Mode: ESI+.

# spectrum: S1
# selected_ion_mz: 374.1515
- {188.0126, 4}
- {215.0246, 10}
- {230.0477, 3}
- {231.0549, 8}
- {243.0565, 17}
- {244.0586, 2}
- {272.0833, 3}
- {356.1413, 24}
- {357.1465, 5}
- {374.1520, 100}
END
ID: [M+H]+ of C19H20FN3O4; a weak lead is N-acetylciprofloxacin, CC(=O)N1CCN(c2cc3c(cc2F)c(=O)c(C(=O)O)cn3C2CC2)CC1 or something close to it. Class: Quinolines and derivatives. tR 196 s.
Structure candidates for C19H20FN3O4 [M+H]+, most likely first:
- 39% N-acetylciprofloxacin, CC(=O)N1CCN(c2cc3c(cc2F)c(=O)c(C(=O)O)cn3C2CC2)CC1
- 61% other
Peak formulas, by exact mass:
- 374.1520 = C19H21FN3O4+ (precursor)
- 356.1413 = C19H19FN3O3+
- 272.0833 = C14H11FN3O2+

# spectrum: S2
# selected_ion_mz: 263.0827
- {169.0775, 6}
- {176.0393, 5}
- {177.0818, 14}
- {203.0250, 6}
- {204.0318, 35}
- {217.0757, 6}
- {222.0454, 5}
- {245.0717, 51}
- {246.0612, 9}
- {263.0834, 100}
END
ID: Best ion formula, uncertain: C13H12FN2O3+. tR 184 s.
Structure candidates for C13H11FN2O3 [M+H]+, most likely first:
- 21% Nc1cc2c(cc1F)c(=O)c(C(=O)O)cn2C1CC1
- 6% Nc1c(F)ccc2c1c(=O)c(C(=O)O)cn2C1CC1
- 73% other
Peak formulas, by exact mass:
- 263.0834 = C13H12FN2O3+ (precursor)
- 245.0717 = C13H10FN2O2+
- 177.0818 = C10H10FN2+

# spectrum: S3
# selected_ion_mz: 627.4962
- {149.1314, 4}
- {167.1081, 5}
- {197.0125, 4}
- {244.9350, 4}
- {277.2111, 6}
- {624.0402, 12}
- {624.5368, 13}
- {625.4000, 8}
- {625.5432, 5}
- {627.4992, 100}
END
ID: Not annotated. tR 557 s.

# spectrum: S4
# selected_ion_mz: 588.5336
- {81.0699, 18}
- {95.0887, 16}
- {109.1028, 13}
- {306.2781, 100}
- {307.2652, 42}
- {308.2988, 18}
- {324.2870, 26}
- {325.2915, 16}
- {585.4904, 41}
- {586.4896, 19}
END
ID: The ion is C38H70NO3+. A better scan would help confirm this. tR 541 s.

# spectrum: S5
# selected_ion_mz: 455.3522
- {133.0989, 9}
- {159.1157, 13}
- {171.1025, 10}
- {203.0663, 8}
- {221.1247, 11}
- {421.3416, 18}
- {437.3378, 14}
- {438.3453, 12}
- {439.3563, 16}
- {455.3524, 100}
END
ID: The ion is C30H47O3+. tR 411 s.

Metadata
Source: Homo sapiens
Mass spectrometer: maXis
Extract: ethanol extraction
Material: stool
Recent antibiotic use: <1 week
Data set: CMI - UVA Fecal Metabolomics 10.11.2018
